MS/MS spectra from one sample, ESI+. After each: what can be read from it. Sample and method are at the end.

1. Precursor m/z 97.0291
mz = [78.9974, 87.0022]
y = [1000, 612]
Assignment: Ion formula probably C5H5O2+. This scan alone may not settle the call. It comes off at 601 s.

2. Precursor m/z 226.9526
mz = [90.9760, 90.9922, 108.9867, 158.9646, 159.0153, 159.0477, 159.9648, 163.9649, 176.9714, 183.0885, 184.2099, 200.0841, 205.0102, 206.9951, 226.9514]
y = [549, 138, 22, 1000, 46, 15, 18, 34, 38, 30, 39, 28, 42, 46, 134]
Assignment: Reads as salt cluster ion (C3H3O6Na4+). This scan alone may not settle the call. (p = 0.95). It comes off at 586 s.

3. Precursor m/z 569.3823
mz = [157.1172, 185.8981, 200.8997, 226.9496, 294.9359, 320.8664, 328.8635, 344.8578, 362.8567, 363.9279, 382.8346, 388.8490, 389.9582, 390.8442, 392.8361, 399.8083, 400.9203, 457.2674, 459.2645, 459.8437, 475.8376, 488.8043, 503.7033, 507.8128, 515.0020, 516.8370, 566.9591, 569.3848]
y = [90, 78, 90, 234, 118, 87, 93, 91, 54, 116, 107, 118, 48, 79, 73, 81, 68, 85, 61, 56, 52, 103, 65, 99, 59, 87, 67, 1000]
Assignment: Ion formula probably C33H54NaO6+. Another ion of the same compound would help confirm this. It comes off at 583 s.

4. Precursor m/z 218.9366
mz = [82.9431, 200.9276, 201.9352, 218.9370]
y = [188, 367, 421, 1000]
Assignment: Reads as inorganic or metal-containing ion. This scan alone may not settle the call. (p = 0.78). It comes off at 596 s.

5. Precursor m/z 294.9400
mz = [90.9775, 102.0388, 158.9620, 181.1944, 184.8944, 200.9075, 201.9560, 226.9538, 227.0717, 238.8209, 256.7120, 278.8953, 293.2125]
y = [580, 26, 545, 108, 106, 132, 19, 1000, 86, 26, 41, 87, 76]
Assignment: Reads as salt cluster ion (C4O4F6Na3+). (p = 0.97). It comes off at 556 s.

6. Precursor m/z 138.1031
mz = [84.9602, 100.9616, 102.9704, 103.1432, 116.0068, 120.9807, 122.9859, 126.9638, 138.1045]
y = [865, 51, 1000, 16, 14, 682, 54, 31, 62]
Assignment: Ion C7H12N3+, likely [M+H]+ of C7H11N3; structure open. Some main peaks are unassigned, so the spectrum may be mixed. It comes off at 598 s.

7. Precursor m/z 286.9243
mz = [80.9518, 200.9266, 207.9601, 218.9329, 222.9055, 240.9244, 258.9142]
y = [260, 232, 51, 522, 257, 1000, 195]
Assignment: Reads as inorganic or metal-containing ion. This scan alone may not settle the call. (p = 0.72). It comes off at 566 s.

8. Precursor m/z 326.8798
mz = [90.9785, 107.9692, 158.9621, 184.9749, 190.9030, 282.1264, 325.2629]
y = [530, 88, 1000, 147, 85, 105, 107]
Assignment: Reads as inorganic or metal-containing ion. This scan alone may not settle the call. (p = 0.78). It comes off at 589 s.

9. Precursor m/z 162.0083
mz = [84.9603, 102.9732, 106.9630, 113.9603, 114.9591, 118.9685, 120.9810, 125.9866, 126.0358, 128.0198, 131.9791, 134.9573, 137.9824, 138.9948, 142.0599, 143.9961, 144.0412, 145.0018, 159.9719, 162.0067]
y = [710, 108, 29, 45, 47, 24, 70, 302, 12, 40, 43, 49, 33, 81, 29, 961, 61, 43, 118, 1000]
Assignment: Reads as inorganic or metal-containing ion. (p = 0.80). It comes off at 601 s.

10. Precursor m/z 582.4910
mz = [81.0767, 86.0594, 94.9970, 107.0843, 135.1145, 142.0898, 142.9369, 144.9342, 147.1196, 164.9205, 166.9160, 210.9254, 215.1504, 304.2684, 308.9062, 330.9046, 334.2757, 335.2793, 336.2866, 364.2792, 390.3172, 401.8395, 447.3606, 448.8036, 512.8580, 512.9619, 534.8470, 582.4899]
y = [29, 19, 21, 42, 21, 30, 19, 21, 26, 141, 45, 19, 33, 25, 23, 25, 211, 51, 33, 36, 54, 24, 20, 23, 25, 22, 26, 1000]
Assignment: No confident match or formula. It comes off at 575 s.

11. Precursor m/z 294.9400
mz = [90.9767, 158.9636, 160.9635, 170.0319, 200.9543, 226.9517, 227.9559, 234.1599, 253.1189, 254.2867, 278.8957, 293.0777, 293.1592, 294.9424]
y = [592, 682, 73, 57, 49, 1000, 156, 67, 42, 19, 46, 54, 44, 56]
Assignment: Reads as salt cluster ion (C4O4F6Na3+). (p = 0.97). It comes off at 595 s.

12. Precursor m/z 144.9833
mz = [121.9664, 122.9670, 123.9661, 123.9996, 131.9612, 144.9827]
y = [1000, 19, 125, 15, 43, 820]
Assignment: Ion formula probably C5H2N2NaS+. This scan alone may not settle the call. Some main peaks are unassigned, so the spectrum may be mixed. It comes off at 581 s.

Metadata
Species: Homo sapiens
Mass spectrometer: maXis
Preparation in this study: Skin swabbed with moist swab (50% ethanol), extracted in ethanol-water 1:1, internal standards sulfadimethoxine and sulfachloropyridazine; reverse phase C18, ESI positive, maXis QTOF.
Sample metadata: material: facial skin swab; method: C18 reverse phase, ESI positive, maXis; extract: ethanol-water 1:1; clinical group: healthy
Study: Shiseido skin samples
